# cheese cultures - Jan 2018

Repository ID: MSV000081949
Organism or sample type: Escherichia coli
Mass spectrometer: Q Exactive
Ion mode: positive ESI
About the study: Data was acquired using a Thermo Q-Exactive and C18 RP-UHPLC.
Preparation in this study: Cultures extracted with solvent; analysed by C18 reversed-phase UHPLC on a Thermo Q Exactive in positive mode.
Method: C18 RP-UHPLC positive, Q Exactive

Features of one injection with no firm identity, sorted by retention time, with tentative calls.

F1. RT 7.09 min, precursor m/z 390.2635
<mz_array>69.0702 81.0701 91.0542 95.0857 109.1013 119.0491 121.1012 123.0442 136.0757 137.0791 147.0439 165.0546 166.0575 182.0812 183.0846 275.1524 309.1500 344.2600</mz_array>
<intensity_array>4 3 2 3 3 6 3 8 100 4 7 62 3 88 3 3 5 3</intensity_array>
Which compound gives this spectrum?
A weak lead: FA 14:1 amide of tyrosine, C23H35NO4, [M+H]+. Estimated probability 0.66.

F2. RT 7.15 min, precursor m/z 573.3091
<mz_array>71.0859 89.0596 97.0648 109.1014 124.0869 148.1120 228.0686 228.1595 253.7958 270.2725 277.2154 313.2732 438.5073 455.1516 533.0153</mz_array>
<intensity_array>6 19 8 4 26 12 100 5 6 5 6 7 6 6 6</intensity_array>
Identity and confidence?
Low-mass fragments fit 148.1120 C10H14N+, 124.0869 C6H10N3+, 97.0648 C6H9O+, 89.0596 C4H9O2+, 71.0859 C5H11+. Possible markers: 89.0596 (polyethylene glycol unit).

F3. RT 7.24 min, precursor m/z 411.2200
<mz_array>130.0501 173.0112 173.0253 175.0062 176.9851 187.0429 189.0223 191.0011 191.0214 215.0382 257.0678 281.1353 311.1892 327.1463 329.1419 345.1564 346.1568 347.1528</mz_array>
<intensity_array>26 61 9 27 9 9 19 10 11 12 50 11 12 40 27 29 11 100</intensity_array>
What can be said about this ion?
Low-mass fragments fit 130.0501 C5H8NO3+.

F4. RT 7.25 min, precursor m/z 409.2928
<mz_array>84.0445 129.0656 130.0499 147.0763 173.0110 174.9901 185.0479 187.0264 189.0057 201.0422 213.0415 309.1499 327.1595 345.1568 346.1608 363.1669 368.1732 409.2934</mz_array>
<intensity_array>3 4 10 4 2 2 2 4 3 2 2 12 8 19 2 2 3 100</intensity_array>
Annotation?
Low-mass fragments fit 147.0763 C5H11N2O3+, 130.0499 C5H8NO3+, 129.0656 C5H9N2O2+, 84.0445 C4H6NO+.

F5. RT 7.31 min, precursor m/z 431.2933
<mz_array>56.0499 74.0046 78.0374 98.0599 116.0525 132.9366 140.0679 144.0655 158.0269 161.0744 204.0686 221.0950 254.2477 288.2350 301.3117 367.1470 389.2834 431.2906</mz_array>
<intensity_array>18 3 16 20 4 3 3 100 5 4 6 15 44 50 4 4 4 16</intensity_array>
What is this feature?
Low-mass fragments fit 144.0655 C6H10NO3+, 98.0599 C5H8NO+, 56.0499 C3H6N+. Tentative formulas, best first: C22H43N2O4S+, score 0.57. If right, neutral C22H42N2O4S, [M+H]+.

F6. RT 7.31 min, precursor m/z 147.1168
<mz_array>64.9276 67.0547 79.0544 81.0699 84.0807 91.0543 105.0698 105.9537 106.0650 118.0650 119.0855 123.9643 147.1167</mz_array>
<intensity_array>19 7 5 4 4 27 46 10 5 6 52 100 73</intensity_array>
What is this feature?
Mass differences fit C2H4 to 119.0855, C3H6 to 105.0698, C4H8 to 91.0543. Fragments: 119.0855 C9H11+, 105.0698 C8H9+, 91.0543 C7H7+. Tentative composition C11H15+. Estimated probability 0.89.

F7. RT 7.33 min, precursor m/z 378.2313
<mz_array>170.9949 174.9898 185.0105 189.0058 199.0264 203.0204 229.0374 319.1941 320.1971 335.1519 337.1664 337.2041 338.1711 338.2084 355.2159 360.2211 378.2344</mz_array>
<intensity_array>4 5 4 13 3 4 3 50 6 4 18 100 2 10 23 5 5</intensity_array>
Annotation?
Tentative formulas, best first: C18H36NO5S+, score 0.14.

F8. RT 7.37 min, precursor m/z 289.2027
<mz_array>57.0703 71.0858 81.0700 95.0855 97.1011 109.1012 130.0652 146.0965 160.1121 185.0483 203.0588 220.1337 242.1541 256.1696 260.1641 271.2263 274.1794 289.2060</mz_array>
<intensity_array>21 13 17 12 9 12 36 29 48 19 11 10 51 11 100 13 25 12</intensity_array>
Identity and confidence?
Low-mass fragments fit 160.1121 C11H14N+, 146.0965 C10H12N+, 130.0652 C9H8N+, 109.1012 C8H13+, 95.0855 C7H11+, 81.0700 C6H9+, 71.0858 C5H11+, 57.0703 C4H9+. Possible markers: 130.0652 (indole methylene).

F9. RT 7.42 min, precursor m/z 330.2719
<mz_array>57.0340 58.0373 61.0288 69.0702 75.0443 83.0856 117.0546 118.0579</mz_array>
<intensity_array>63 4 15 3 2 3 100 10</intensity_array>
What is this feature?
Tentative composition C19H37O4+. What was isolated is the M+1 isotope of that ion. Estimated probability 0.72.

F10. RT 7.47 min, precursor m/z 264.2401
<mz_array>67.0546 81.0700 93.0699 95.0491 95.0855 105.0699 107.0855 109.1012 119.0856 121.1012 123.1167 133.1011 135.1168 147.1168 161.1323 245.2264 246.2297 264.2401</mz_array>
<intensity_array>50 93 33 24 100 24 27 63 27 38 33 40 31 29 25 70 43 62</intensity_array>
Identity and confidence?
Mass differences fit H2O to 246.2297. Ion formula C18H31O+; adduct and structure open. Class: Fatty Acyls. What was isolated is the M+1 isotope of that ion. Estimated probability 0.93.

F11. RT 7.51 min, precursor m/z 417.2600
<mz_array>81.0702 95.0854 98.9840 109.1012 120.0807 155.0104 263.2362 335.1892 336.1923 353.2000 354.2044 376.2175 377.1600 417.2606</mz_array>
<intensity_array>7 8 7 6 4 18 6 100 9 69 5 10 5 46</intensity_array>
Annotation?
Low-mass fragments fit 109.1012 C8H13+, 95.0854 C7H11+, 81.0702 C6H9+.

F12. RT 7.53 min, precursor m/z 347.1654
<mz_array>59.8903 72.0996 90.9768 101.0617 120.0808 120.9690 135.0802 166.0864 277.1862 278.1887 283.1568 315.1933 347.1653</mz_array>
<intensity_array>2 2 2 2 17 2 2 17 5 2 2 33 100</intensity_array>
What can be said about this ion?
Low-mass fragments fit 135.0802 C9H11O+, 120.0808 C8H10N+. Possible markers: 120.0808 (phenylalanine immonium).

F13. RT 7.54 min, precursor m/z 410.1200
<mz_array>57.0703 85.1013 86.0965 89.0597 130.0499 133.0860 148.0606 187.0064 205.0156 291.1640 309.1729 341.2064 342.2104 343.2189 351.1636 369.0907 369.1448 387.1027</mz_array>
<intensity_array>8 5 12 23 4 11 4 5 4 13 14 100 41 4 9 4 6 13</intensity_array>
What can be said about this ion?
Low-mass fragments fit 133.0860 C6H13O3+, 89.0597 C4H9O2+, 86.0965 C5H12N+, 57.0703 C4H9+. Possible markers: 89.0597 (polyethylene glycol unit).

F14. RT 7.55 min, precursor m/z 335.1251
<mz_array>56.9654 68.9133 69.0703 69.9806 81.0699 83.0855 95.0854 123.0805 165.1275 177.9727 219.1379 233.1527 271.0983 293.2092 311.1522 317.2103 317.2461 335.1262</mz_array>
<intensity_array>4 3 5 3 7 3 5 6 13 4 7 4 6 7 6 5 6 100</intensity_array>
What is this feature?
Low-mass fragments fit 165.1275 C11H17O+, 123.0805 C8H11O+, 95.0854 C7H11+, 83.0855 C6H11+, 81.0699 C6H9+, 69.0703 C5H9+.

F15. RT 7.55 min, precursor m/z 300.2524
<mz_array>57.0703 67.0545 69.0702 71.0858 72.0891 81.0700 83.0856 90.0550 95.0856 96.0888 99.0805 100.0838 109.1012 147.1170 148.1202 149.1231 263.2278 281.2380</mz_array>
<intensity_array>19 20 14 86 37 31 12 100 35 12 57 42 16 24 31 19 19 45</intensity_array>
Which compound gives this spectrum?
Tentative composition C17H34NO3+. Estimated probability 0.80.

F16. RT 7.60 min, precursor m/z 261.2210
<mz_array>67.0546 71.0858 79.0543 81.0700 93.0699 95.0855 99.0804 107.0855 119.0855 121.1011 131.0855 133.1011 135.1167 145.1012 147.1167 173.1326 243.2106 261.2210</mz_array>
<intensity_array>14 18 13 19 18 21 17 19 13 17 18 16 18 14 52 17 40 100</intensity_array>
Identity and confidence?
Mass differences fit H2O to 243.2106. Assigned ions: 243.2106 C18H27+, 147.1167 C11H15+, 95.0855 C7H11+, 81.0700 C6H9+. A weak lead: FA 18:3, C18H30O2, [M+H-H2O]+. Estimated probability 0.53.

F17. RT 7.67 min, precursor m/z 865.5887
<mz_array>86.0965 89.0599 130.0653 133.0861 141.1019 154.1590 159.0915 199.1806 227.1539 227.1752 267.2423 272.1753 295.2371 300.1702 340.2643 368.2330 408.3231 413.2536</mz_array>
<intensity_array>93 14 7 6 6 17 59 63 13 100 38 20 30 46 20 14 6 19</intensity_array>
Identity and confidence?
Low-mass fragments fit 159.0915 C10H11N2+, 154.1590 C10H20N+, 141.1019 C7H13N2O+, 133.0861 C6H13O3+, 130.0653 C9H8N+, 89.0599 C4H9O2+, 86.0965 C5H12N+. Possible markers: 159.0915 (tryptophan immonium), 86.0965 (leucine or isoleucine immonium).

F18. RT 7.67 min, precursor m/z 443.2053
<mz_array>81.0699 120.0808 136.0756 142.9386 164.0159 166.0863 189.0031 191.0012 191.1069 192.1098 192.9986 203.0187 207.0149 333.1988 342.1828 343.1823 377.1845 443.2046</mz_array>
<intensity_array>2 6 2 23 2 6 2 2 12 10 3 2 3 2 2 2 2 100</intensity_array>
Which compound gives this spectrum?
Low-mass fragments fit 136.0756 C8H10NO+, 120.0808 C8H10N+, 81.0699 C6H9+. Possible markers: 120.0808 (phenylalanine immonium).

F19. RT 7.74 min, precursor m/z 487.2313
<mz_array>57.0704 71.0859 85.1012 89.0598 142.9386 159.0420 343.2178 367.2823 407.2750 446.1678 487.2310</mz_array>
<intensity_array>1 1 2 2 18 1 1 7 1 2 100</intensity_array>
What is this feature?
Low-mass fragments fit 89.0598 C4H9O2+, 85.1012 C6H13+, 71.0859 C5H11+, 57.0704 C4H9+.

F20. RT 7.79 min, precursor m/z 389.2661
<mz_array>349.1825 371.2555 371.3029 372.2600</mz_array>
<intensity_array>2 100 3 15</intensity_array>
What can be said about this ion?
Mass differences fit H2O to 371.2555. Tentative composition C22H38NaO4+. Estimated probability 0.69.

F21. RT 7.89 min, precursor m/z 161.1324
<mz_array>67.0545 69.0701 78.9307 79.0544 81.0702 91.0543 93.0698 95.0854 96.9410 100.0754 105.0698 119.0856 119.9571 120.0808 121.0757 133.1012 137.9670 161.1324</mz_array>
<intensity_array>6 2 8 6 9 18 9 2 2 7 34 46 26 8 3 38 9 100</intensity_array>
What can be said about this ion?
Mass differences fit C2H4 to 133.1012, C3H6 to 119.0856, C4H8 to 105.0698, C5H8 to 93.0698. Low-mass fragments fit 133.1012 C10H13+, 119.0856 C9H11+, 105.0698 C8H9+, 93.0698 C7H9+, 91.0543 C7H7+, 81.0702 C6H9+, 79.0544 C6H7+, 67.0545 C5H7+. Possible markers: 91.0543 (benzyl or tropylium).

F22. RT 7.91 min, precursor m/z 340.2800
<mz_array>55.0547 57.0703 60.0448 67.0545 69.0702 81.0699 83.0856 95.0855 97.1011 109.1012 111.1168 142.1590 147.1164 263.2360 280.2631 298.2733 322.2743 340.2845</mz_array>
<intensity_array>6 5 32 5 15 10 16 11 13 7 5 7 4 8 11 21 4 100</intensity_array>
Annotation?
Low-mass fragments fit 142.1590 C9H20N+, 109.1012 C8H13+, 97.1011 C7H13+, 95.0855 C7H11+, 83.0856 C6H11+, 81.0699 C6H9+, 69.0702 C5H9+, 60.0448 C2H6NO+.

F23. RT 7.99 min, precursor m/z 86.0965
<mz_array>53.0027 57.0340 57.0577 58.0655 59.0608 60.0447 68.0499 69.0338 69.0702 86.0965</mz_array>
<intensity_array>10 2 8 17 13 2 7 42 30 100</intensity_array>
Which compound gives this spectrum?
Mass differences fit NH3 to 69.0702, C2H4 to 58.0655. Assigned ions: 69.0702 C5H9+, 58.0655 C3H8N+. C5H12N+; most likely C5H11N as [M+H]+. No structure assigned.

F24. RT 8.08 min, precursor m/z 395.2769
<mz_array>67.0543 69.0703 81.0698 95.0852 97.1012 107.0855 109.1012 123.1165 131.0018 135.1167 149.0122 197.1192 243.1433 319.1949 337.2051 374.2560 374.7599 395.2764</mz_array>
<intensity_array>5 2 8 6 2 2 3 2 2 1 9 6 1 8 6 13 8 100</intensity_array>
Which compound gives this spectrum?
Low-mass fragments fit 123.1165 C9H15+, 109.1012 C8H13+, 107.0855 C8H11+, 97.1012 C7H13+, 95.0852 C7H11+, 81.0698 C6H9+, 69.0703 C5H9+, 67.0543 C5H7+.

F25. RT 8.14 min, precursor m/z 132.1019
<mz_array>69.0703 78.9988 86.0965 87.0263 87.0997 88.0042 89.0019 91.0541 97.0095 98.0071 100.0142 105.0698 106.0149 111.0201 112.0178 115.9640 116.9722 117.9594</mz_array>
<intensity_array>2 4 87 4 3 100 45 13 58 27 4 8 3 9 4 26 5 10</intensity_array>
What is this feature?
Mass differences fit CH2O2 to 86.0965. C6H14NO2+; most likely C6H13NO2 as [M+H]+. No structure assigned. Much of the strong signal is not assigned to this ion.
